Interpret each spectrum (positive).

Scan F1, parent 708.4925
minor [below 10%]	121.0604 / 133.0892 / 277.2174 [C18H29O2+] / 278.2209 / 309.1895 [C14H29O7+] / 321.2410 [C20H33O3+] / 345.1559 [C16H25O8+] / 353.2163 / 365.2613 / 397.2365 / 413.1838 / 431.1779 / 499.2041 / 517.2155 / 579.3415 [C28H51O12+] / 604.4318 / 647.4259 / 693.4695 / 694.4970
intermediate [10-50%]	691.4615 [C36H67O12+] / 692.4594 [C35H66NO12+]
dominant [above 50% of base peak]	708.4873 [precursor]
Assignment: Ion formula probably C36H70NO12+. Observed at 1457 s.

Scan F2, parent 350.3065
minor [below 10%]	95.0756 / 121.0896 / 255.3218 / 313.3143 / 314.3032 / 317.1653 / 332.9337 / 335.4113
intermediate [10-50%]	91.0463 / 111.1187 [C8H15+] / 151.0984 / 260.1159 / 287.2439 / 305.2640 / 306.2896 / 315.2585 / 331.1627 / 334.2863 / 335.1869 / 335.2979 / 350.3040 [precursor]
dominant [above 50% of base peak]	333.2775 [C22H37O2+]
Assignment: Ion formula probably C22H40NO2+. Observed at 1610 s.

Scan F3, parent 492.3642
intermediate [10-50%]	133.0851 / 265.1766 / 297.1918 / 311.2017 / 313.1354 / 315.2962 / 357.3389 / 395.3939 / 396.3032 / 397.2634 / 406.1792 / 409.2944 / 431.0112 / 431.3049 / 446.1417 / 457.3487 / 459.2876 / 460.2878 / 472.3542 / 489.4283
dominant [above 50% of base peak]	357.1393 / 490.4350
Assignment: Neutral losses: HF to 472.3542. No formula scored well. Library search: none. Observed at 1665 s.

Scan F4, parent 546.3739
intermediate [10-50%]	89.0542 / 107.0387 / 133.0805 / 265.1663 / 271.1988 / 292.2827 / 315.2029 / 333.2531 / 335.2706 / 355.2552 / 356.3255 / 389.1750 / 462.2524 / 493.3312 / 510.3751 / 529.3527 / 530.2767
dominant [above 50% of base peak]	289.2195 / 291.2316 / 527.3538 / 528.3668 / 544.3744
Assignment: Candidate ion formulas, none certain: C31H52N3O3S+ (82% of fragment height). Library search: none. Observed at 1448 s.

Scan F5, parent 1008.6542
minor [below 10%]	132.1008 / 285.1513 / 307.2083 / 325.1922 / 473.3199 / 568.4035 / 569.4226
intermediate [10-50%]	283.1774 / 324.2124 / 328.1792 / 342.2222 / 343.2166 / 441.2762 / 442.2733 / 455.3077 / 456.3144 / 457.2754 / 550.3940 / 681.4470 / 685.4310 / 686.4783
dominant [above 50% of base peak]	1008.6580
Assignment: Ion formula probably C51H90N7O13+. Observed at 1736 s.
Chance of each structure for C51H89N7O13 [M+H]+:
- Surfactin A, CC(C)CCCCCCCC1CC(=O)NC(CCC(=O)O)C(=O)NC(CC(C)C)C(=O)NC(CC(C)C)C(=O)NC(C(C)C)C(=O)NC(CC(=O)O)C(=O)NC(CC(C)C)C(=O)NC(CC(C)C)C(=O)O1: 0.30
- CCC(C)CCCCCCC1CC(=O)NC(CCC(=O)O)C(=O)NC(CC(C)C)C(=O)NC(CC(C)C)C(=O)NC(C(C)C)C(=O)NC(CC(=O)O)C(=O)NC(CC(C)C)C(=O)NC(CC(C)C)C(=O)O1: 0.07
- not listed: 0.63

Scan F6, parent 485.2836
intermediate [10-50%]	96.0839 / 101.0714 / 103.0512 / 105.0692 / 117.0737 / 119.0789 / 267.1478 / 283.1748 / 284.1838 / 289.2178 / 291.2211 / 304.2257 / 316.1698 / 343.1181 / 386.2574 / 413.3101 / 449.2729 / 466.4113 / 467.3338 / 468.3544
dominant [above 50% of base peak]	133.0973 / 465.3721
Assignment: Low-mass fragments fit 101.0714 C4H9N2O+. No formula scored well. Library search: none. Observed at 1643 s.

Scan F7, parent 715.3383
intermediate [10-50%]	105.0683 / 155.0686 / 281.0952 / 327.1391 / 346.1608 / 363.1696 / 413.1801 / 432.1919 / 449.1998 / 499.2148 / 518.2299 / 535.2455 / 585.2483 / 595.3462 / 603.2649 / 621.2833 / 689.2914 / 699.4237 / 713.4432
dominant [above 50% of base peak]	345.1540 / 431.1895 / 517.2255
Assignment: Candidate ion formulas, none certain: C38H51O13+ (83% of fragment height). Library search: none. Observed at 1455 s.

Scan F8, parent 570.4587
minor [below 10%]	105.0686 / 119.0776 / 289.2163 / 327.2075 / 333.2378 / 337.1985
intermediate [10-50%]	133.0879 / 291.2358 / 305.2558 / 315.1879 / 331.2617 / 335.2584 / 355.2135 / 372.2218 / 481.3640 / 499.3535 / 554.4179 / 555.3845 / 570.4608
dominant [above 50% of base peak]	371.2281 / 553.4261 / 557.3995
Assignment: Ion formula probably C29H64NO9+. This scan alone may not settle the call. Observed at 1656 s.

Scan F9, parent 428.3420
minor [below 10%]	93.0608 / 103.0415 / 105.0632 / 107.0668 / 119.0734 / 287.2243 [C16H31O4+] / 292.2344 / 311.2874 / 392.2834 / 410.3073 / 412.3131 / 413.2906
intermediate [10-50%]	91.0488 / 118.0737 / 121.0578 / 271.1541 [C14H23O5+] / 286.1764 / 335.2637 / 411.3043 / 426.3988
dominant [above 50% of base peak]	285.1676 [C15H25O5+] / 291.2275
Assignment: Ion formula probably C24H46NO5+. This scan alone may not settle the call. Observed at 1604 s.

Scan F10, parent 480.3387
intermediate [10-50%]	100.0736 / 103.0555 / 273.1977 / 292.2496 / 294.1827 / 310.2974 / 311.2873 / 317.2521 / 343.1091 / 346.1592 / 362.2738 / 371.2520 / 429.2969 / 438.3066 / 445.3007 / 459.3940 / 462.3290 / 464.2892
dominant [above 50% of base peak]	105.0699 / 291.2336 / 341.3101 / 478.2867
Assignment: Neutral losses: H2O to 462.3290, H2O + NH3 to 445.3007. No formula scored well. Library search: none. Observed at 1467 s.

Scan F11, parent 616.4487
minor [below 10%]	107.0518 / 273.2190 [C19H29O+] / 293.1734 [C17H25O4+] / 317.2514 [C21H33O2+] / 331.2630 [C22H35O2+]
intermediate [10-50%]	105.0663 / 121.0619 / 131.0699 [C6H11O3+] / 133.0846 / 135.0788 [C9H11O+] / 292.2357 / 313.2023 [C17H29O5+] / 335.2570 [C21H35O3+] / 400.2396 / 415.2547 / 467.3338 [C27H47O6+] / 526.3796 / 602.4320
dominant [above 50% of base peak]	291.2310 [C19H31O2+] / 399.2365 [C21H35O7+] / 525.3757 [C30H53O7+] / 601.4307
Assignment: Ion formula probably C33H62NO9+. Observed at 1701 s.

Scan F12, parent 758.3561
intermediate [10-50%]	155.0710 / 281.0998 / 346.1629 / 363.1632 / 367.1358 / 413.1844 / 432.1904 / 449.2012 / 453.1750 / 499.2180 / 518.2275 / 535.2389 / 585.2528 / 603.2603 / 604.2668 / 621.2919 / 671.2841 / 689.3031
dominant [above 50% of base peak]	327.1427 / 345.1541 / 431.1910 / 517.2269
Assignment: Candidate ion formulas, none certain: C43H52NO11+ (100% of fragment height). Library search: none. Observed at 1484 s.

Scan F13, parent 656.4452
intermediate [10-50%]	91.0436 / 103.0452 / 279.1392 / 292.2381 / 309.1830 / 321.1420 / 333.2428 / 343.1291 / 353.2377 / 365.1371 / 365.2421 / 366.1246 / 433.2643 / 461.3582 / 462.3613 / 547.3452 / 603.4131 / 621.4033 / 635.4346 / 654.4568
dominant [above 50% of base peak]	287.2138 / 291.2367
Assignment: Neutral losses: H2O + NH3 to 621.4033. No formula scored well. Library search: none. Observed at 1452 s.

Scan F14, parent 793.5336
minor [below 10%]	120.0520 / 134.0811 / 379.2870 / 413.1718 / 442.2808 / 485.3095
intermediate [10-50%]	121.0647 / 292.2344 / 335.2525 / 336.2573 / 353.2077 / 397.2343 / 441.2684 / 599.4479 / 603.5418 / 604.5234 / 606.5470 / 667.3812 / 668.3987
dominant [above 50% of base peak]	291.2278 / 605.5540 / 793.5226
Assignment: Ion formula probably C41H77O14+. Another ion of the same compound would help confirm this. Observed at 1510 s.

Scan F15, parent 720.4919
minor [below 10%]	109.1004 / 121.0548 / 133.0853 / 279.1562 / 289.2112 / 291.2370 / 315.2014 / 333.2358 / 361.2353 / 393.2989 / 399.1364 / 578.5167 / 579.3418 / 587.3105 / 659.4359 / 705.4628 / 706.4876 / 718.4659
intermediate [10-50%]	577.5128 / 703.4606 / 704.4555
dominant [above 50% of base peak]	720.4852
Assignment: Neutral losses: NH3 to 703.4606. No formula scored well. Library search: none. Observed at 1470 s.

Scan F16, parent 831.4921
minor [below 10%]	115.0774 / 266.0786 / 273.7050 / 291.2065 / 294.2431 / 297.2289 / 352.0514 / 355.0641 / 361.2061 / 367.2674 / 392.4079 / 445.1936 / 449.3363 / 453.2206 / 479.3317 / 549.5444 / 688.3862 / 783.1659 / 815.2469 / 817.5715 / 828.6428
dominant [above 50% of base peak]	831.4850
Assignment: Ion formula probably C41H76KO14+. Another ion of the same compound would help confirm this. Observed at 1508 s.

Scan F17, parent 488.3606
minor [below 10%]	103.0507 / 105.0716 / 117.0631 / 119.0805 / 121.0624 / 133.0854 / 271.1555 / 278.2190 / 299.2567 / 315.1794 [C16H27O6+] / 322.2498 / 361.2120 / 427.2974 / 473.3316
intermediate [10-50%]	277.2163 / 321.2437 / 360.2110 / 472.3374
dominant [above 50% of base peak]	359.2083 [C18H31O7+ (*c1ccc(OCCOCCOCCOCCOCCOCCO)cc1)] / 471.3308 [C26H47O7+]
Assignment: [M+NH4]+ of C26H46O7, probably CC(C)(C)CC(C)(C)c1ccc(OCCOCCOCCOCCOCCOCCO)cc1. Likely class: Benzene and substituted derivatives. Observed at 1462 s.
Chance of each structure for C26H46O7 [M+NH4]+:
- CC(C)(C)CC(C)(C)c1ccc(OCCOCCOCCOCCOCCOCCO)cc1: 0.74
- not listed: 0.26

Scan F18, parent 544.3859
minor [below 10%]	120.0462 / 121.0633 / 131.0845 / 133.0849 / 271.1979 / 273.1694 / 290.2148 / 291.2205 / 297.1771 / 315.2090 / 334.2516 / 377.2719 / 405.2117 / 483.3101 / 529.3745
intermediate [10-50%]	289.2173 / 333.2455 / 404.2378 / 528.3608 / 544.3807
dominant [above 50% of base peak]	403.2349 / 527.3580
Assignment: Neutral losses: NH3 to 527.3580. No formula scored well. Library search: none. Observed at 1494 s.

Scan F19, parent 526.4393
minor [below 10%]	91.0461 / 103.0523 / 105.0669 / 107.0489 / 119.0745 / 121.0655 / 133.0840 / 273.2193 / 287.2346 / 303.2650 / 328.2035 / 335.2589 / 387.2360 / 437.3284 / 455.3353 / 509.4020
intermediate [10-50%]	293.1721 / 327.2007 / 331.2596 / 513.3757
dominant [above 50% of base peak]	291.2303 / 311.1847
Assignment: Ion formula probably C27H60NO8+. Much of the strong signal is not assigned to this ion. Observed at 1701 s.

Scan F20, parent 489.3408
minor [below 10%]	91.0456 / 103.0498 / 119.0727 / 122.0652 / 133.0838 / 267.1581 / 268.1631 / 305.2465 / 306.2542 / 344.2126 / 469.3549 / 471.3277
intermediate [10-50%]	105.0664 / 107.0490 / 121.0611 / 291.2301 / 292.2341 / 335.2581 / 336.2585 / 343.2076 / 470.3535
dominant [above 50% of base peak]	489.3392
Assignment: Neutral losses: H2O to 471.3277. No formula scored well. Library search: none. Observed at 1730 s.

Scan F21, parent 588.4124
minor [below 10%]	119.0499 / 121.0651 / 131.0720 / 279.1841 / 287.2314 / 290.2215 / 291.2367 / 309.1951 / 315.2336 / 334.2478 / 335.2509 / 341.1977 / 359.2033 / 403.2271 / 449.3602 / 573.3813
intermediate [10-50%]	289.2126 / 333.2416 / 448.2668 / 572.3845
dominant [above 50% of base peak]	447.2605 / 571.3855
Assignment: Neutral losses: NH3 to 571.3855. No formula scored well. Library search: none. Observed at 1488 s.

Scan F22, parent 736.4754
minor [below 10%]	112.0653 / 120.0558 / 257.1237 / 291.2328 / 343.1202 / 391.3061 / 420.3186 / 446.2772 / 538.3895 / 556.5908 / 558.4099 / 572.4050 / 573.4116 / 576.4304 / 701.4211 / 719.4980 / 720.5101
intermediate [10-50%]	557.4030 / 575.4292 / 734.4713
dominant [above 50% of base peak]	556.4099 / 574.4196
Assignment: Neutral losses: C6H10O5 to 574.4196, C6H12O6 to 556.4099. No formula scored well. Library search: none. Observed at 1446 s.

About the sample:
Listed for the study as a whole: Salinispora, Pseudomonas stutzeri, Pseudomonas plecoglossicida, Bacillus velezensis
Instrument: micrOTOF-Q II
Preparation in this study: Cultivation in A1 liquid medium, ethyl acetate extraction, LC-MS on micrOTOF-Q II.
Material: culture extract
Extract: ethyl acetate
Medium: A1 liquid medium
Data set: Dataset Creation from GNPS Molcular Networking - LOTE03
Keywords: Marine, Bacteria
MassIVE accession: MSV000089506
